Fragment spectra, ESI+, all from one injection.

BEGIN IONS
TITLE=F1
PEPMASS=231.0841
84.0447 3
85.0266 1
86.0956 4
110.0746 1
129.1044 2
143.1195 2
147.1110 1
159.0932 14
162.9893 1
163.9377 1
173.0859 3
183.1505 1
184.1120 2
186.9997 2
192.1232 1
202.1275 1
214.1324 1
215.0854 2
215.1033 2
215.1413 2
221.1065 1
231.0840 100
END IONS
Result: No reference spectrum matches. No confident formula. Small ions: 84.0447 C4H6NO+. Retention time: 2.0 min.

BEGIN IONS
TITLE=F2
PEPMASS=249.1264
104.0527 100 C4H10NS+
105.0578 13
106.0451 5
116.0731 13
118.0860 10 C5H12NO2+
155.1209 9
201.1233 21 C9H17N2O3+
203.1213 7 C9H19N2OS+
234.1454 4
249.1288 37 C10H21N2O3S+ (precursor)
END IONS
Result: [M+H]+ of C10H20N2O3S; a weak lead is met-val, CSCCC(N)C(=O)NC(C(=O)O)C(C)C or something close to it. Estimated probability 0.56. Retention time: 2.1 min.
Possible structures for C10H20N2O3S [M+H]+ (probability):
0.41 met-val, CSCCC(N)C(=O)NC(C(=O)O)C(C)C
0.59 none of these

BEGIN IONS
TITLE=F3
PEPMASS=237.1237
85.0856 6
86.0965 13 C5H12N+
96.0399 4
120.0545 7
120.0807 100 C8H10N+
121.0823 13
143.1180 5
173.1252 6
204.1319 4
237.1253 26 C12H17N2O3+ (precursor)
END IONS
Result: Likely formula C12H16N2O3 ([M+H]+, ion C12H17N2O3+). A better scan would help confirm this. Estimated probability 0.77. Retention time: 2.0 min.

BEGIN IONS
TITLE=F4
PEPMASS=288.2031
86.0945 3
112.0552 6
112.0879 9 C5H10N3+
115.0665 3
130.0930 3
132.1007 5
136.0618 9 C5H6N5+
159.0848 6
166.1178 3 C5H16N3O3+
175.1197 23 C6H15N4O2+
187.1089 3 C8H15N2O3+
192.0653 4
212.1274 4
225.1709 3 C11H21N4O+
226.1614 4
229.1547 6 C11H21N2O3+
250.0730 3
260.2092 3 C11H26N5O2+
269.1451 3
271.1743 14
272.1610 11
288.2033 100 C12H26N5O3+ (precursor)
END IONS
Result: Best ion formula, uncertain: C12H26N5O3+. Likely class: Carboxylic acids and derivatives. Estimated probability 0.65. Retention time: 2.1 min.
Possible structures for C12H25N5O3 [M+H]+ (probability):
0.09 LR dipeptide, CC(C)CC(N)C(=O)NC(CCCN=C(N)N)C(=O)O
0.08 Arginylleucine, CC(C)CC(NC(=O)C(N)CCCNC(=N)N)C(=O)O
0.04 NCCCCCC(=O)NC(CCCN=C(N)N)C(=O)O
0.03 isoleucylarginine, CCC(C)C(N)C(=O)NC(CCCN=C(N)N)C(=O)O
0.76 none of these

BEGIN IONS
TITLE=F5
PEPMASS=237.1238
84.0838 5
86.0976 22
101.1051 5
102.0528 5
116.0706 5 C5H10NO2+
120.0805 100 C8H10N+
130.0886 7
136.0922 6
142.0070 5
155.1228 5
157.0647 8 C11H9O+
157.1097 5
171.0774 5 C7H11N2O3+
172.9656 6
175.1190 8
182.0910 6
192.0404 5
199.0666 5
215.1406 8
216.1413 5
230.1328 6
237.1231 22 C12H17N2O3+ (precursor)
END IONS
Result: Likely formula C12H16N2O3 ([M+H]+, ion C12H17N2O3+). Estimated probability 0.83. Retention time: 2.0 min.

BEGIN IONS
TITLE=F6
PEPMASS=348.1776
84.0431 8
86.0969 48 C5H12N+
118.0872 8 C5H12NO2+
120.0657 42 C4H10NO3+
129.0978 8
141.1013 10
155.1136 9
173.1310 11
183.1110 13
201.1225 100 C9H17N2O3+
202.1231 19
215.1436 9
216.0980 19 C8H14N3O4+
217.0825 17 C8H13N2O5+
228.1316 19
229.1182 57 C10H17N2O4+
243.0880 11 C11H15O6+
253.0652 8
282.1053 9
318.1187 9
318.1621 8
330.1626 39
END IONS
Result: Best ion formula, uncertain: C14H26N3O7+. Estimated probability 0.57. Retention time: 2.0 min.
Possible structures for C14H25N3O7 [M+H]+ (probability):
0.15 Asp-Ile-Thr, CCC(C)C(NC(=O)C(N)CC(=O)O)C(=O)NC(C(=O)O)C(C)O
0.11 Asp-Leu-Thr, CC(C)CC(NC(=O)C(N)CC(=O)O)C(=O)NC(C(=O)O)C(C)O
0.05 Ile-Asp-Thr, CCC(C)C(N)C(=O)NC(CC(=O)O)C(=O)NC(C(=O)O)C(C)O
0.69 none of these

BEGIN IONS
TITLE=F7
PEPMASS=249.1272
104.0528 100 C4H10NS+
116.0723 13
129.1026 11 C6H13N2O+
136.0826 5
155.1167 4
156.0770 9
161.0576 5
179.0676 7
184.0932 6
201.1233 14 C9H17N2O3+
203.1245 5
225.1348 5
239.1303 5
249.1280 46 C10H21N2O3S+ (precursor)
END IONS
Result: Likely formula C10H20N2O3S ([M+H]+, ion C10H21N2O3S+). Estimated probability 0.89. Retention time: 2.0 min.
Possible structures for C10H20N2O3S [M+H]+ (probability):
0.22 met-val, CSCCC(N)C(=O)NC(C(=O)O)C(C)C
0.78 none of these

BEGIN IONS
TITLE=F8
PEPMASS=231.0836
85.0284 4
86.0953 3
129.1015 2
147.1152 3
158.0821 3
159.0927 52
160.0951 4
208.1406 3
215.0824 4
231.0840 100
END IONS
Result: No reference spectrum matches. No confident formula. Retention time: 2.0 min.

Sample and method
Source: Homo sapiens
Mass spectrometer: maXis
Study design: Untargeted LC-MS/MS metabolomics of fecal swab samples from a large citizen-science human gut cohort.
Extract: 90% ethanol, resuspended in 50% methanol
Clinical group: unhealthy (not otherwise specified)
Material: feces
Project: AmericanGut3K dataset
Tags: Fecal
Repository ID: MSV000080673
